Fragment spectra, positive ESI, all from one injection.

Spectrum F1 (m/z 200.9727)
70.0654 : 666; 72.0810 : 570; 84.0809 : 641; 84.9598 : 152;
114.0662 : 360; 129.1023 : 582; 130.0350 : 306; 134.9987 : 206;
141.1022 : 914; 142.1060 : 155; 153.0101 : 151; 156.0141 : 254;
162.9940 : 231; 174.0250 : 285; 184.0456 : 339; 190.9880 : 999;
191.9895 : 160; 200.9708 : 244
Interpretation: Likely iron adduct ion: FeC5H7NO4+. This scan alone may not settle the call. Elutes at 0.2 min.

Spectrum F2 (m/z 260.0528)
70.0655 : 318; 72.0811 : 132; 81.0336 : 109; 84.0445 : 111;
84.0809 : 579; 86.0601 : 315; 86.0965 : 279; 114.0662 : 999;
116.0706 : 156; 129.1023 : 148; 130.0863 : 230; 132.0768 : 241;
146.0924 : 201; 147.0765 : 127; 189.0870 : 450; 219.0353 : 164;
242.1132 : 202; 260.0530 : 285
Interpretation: Fragments with one fitting formula: 116.0706 C5H10NO2+, 86.0601 C4H8NO+, 84.0445 C4H6NO+, 72.0811 C4H10N+, 70.0655 C4H8N+. Elutes at 0.3 min.

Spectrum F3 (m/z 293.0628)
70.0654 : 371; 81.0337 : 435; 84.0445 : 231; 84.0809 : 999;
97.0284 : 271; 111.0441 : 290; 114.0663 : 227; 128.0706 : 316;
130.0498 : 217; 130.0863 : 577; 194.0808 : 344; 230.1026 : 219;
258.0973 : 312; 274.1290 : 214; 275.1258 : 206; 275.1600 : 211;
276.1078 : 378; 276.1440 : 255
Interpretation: Fragments with one fitting formula: 130.0498 C5H8NO3+, 84.0809 C5H10N+, 84.0445 C4H6NO+, 70.0654 C4H8N+. Elutes at 0.3 min.

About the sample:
Sample origin: Mus musculus
MS platform: Q Exactive
Preparation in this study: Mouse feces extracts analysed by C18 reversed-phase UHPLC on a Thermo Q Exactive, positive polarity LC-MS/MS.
This injection: material: feces; medium: normal chow diet; genotype: wild type
Data set: SEED - Fpr1
